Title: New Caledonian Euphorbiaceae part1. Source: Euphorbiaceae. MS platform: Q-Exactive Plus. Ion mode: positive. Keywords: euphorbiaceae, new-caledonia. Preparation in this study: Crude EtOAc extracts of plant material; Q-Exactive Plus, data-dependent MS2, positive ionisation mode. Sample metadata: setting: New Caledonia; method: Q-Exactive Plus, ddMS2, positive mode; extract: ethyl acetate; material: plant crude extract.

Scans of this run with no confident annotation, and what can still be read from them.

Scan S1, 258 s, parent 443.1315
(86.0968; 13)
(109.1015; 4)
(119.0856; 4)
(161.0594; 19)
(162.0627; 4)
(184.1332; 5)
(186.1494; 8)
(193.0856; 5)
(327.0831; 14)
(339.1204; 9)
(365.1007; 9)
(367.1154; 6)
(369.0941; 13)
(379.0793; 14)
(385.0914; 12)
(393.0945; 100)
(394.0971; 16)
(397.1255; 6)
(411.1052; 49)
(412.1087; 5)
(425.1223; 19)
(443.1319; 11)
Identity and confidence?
Small ions: 86.0968 C5H12N+. Formula: undetermined. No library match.

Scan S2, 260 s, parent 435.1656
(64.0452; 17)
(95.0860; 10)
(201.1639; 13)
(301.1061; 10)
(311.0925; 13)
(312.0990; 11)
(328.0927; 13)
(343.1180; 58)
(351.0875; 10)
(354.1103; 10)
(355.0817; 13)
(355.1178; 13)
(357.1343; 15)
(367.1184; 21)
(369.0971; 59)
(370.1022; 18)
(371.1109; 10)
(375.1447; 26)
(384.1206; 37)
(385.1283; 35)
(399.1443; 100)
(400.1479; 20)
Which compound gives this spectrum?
Small ions: 95.0860 C7H11+. Formula: undetermined. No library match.

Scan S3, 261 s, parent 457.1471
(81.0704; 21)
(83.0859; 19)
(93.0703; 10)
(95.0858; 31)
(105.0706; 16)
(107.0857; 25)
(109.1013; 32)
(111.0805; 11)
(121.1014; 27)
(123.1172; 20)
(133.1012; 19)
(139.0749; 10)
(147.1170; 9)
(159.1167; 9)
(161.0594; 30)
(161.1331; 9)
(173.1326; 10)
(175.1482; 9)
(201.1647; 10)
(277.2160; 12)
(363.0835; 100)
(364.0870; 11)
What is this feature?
Small ions: 173.1326 C13H17+, 161.1331 C12H17+, 159.1167 C12H15+, 147.1170 C11H15+, 133.1012 C10H13+, 123.1172 C9H15+, 111.0805 C7H11O+, 109.1013 C8H13+, 107.0857 C8H11+, 105.0706 C8H9+, 95.0858 C7H11+, 93.0703 C7H9+, 83.0859 C6H11+, 81.0704 C6H9+. Formula: undetermined. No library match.

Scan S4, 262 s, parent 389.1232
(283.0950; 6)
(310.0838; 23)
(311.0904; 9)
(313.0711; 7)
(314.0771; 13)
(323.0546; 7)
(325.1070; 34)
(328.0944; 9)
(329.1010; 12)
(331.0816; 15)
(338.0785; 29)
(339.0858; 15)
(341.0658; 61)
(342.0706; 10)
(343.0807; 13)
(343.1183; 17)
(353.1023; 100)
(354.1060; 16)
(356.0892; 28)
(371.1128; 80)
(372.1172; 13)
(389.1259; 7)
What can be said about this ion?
Formula: undetermined. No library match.

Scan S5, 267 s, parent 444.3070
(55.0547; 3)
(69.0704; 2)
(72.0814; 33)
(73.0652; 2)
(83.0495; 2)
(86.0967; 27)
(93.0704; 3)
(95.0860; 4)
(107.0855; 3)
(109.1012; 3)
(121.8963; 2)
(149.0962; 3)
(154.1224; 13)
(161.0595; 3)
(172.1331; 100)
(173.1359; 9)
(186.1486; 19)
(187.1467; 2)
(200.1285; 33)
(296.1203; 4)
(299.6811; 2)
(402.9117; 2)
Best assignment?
Small ions: 86.0967 C5H12N+, 72.0814 C4H10N+. Formula: undetermined. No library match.

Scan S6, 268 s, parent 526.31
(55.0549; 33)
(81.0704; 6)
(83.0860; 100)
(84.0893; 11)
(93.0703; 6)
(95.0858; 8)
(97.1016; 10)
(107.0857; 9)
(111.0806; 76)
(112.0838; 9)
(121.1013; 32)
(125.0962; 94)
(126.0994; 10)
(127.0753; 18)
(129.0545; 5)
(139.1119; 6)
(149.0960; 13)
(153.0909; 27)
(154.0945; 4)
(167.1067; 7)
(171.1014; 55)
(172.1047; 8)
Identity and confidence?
Small ions: 139.1119 C9H15O+, 125.0962 C8H13O+, 111.0806 C7H11O+, 107.0857 C8H11+, 97.1016 C7H13+, 95.0858 C7H11+, 93.0703 C7H9+, 83.0860 C6H11+, 81.0704 C6H9+, 55.0549 C4H7+. Formula: undetermined. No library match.

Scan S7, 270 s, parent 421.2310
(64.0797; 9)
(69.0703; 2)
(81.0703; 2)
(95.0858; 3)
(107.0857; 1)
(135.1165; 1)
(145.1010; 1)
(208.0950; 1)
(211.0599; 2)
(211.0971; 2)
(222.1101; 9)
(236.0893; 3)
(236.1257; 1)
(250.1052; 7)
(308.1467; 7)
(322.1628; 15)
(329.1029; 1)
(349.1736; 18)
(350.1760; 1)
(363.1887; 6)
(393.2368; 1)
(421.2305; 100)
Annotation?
Small ions: 145.1010 C11H13+, 107.0857 C8H11+, 95.0858 C7H11+, 81.0703 C6H9+, 69.0703 C5H9+. Formula: undetermined. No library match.

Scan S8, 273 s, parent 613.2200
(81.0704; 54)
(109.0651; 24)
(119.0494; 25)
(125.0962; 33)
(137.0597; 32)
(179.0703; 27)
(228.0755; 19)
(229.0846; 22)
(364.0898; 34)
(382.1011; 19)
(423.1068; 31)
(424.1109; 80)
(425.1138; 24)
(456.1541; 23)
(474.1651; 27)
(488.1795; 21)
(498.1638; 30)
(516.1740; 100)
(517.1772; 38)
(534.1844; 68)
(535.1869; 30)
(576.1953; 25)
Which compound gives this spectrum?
Best ion formula, uncertain: C32H35O12+. What was isolated is the M+2 isotope of that ion.

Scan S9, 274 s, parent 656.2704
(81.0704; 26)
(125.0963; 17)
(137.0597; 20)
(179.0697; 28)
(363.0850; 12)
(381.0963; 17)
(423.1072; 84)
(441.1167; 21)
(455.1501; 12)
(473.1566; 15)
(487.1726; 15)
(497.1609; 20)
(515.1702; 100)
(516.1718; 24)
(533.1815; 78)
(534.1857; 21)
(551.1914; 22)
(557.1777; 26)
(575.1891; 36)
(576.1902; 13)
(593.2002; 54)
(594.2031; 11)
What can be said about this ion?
Small ions: 125.0963 C8H13O+, 81.0704 C6H9+. Formula: undetermined. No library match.

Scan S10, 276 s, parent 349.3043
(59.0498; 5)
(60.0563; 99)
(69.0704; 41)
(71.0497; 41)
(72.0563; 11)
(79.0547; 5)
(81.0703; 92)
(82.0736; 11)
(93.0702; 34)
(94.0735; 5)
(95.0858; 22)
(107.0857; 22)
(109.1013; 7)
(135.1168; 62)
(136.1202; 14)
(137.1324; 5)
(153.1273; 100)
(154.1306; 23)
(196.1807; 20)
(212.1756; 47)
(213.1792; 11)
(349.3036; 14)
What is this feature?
C21H38N3O+; most likely C21H37N3O as [M+H]+. No structure assigned. Likely class: Prenol lipids. What was isolated is the M+1 isotope of that ion. (p = 0.76)

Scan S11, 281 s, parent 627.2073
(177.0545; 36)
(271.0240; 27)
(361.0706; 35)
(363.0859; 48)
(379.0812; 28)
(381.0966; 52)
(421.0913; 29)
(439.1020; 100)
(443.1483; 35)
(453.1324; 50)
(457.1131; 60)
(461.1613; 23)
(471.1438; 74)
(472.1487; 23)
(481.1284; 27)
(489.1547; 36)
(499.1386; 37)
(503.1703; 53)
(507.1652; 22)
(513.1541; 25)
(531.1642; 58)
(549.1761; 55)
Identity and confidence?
Formula: undetermined. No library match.

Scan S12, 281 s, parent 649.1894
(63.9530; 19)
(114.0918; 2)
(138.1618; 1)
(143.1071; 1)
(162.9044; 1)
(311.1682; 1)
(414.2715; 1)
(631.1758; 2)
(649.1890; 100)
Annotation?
Small ions: 143.1071 C8H15O2+, 114.0918 C6H12NO+. Formula: undetermined. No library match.

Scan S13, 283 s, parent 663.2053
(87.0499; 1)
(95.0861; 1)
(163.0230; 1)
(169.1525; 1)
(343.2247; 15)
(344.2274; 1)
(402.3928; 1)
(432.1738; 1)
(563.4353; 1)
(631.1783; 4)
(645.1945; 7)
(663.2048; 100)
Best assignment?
Small ions: 95.0861 C7H11+. Formula: undetermined. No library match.

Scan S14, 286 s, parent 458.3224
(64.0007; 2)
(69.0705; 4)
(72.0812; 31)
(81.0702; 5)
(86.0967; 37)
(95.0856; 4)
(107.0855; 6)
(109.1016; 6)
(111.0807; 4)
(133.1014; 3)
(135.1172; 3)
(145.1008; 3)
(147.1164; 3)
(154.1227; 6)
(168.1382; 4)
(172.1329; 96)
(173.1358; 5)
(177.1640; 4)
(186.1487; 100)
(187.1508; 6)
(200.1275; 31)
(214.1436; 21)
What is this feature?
Small ions: 154.1227 C9H16NO+, 109.1016 C8H13+, 107.0855 C8H11+, 86.0967 C5H12N+, 81.0702 C6H9+, 72.0812 C4H10N+. Formula: undetermined. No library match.

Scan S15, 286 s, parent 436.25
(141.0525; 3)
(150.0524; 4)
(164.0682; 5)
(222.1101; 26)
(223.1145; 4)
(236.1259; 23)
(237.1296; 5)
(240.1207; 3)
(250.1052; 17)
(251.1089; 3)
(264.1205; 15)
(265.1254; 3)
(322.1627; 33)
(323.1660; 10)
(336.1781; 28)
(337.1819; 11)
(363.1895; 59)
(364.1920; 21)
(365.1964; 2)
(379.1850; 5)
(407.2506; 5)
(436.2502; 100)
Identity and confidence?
Best ion formula, uncertain: C21H36N2NaO6+. What was isolated is the M+1 isotope of that ion. (p = 0.73)

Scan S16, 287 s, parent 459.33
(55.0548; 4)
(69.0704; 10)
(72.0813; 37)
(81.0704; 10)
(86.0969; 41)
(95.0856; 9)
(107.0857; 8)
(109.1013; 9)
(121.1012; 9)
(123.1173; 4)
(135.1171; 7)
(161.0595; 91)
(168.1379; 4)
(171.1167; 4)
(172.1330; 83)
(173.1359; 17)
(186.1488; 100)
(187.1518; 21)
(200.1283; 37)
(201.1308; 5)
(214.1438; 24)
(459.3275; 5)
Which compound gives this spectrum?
Small ions: 109.1013 C8H13+, 107.0857 C8H11+, 95.0856 C7H11+, 86.0969 C5H12N+, 81.0704 C6H9+, 72.0813 C4H10N+, 69.0704 C5H9+. Formula: undetermined. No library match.

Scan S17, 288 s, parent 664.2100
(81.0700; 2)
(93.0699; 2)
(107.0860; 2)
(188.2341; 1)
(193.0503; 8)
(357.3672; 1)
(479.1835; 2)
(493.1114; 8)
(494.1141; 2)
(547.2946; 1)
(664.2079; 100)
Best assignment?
Small ions: 107.0860 C8H11+, 93.0699 C7H9+, 81.0700 C6H9+. Formula: undetermined. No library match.

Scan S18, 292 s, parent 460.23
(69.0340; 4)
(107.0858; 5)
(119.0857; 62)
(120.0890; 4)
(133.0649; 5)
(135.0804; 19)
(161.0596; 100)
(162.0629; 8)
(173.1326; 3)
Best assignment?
Small ions: 135.0804 C9H11O+, 119.0857 C9H11+. Formula: undetermined. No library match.

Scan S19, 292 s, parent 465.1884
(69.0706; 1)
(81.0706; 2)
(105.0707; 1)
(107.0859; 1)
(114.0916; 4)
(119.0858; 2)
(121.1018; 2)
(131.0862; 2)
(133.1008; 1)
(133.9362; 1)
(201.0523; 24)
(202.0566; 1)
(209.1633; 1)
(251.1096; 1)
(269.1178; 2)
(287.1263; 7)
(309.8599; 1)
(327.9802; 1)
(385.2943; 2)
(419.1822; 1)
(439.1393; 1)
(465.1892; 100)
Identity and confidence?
Small ions: 131.0862 C10H11+, 119.0858 C9H11+, 114.0916 C6H12NO+, 107.0859 C8H11+, 81.0706 C6H9+, 69.0706 C5H9+. Formula: undetermined. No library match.

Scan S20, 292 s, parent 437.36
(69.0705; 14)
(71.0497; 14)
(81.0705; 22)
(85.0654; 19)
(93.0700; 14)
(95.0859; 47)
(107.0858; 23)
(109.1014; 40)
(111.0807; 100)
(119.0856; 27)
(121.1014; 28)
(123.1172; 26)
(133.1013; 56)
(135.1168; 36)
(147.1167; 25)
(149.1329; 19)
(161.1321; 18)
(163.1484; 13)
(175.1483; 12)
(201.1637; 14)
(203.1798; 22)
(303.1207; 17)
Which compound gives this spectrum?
Small ions: 163.1484 C12H19+, 161.1321 C12H17+, 149.1329 C11H17+, 147.1167 C11H15+, 133.1013 C10H13+, 123.1172 C9H15+, 119.0856 C9H11+, 111.0807 C7H11O+, 109.1014 C8H13+, 107.0858 C8H11+, 95.0859 C7H11+, 93.0700 C7H9+, 85.0654 C5H9O+, 81.0705 C6H9+, 71.0497 C4H7O+, 69.0705 C5H9+. Formula: undetermined. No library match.

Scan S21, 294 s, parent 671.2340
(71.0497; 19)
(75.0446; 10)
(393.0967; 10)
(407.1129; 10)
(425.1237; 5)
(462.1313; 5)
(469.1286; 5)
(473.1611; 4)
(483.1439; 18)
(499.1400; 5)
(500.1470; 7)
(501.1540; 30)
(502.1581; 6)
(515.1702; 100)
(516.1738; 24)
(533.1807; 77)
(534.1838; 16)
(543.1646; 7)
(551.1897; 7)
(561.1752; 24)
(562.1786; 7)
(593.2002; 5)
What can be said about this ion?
Small ions: 75.0446 C3H7O2+, 71.0497 C4H7O+. Formula: undetermined. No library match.

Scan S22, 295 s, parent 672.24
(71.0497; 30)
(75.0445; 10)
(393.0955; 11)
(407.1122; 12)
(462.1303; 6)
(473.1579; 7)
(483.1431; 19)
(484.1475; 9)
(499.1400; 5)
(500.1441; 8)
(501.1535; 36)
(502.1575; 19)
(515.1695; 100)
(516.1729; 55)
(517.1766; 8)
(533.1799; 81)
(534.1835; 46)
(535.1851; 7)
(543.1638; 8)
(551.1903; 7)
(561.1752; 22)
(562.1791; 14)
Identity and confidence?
Small ions: 75.0445 C3H7O2+, 71.0497 C4H7O+. Formula: undetermined. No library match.
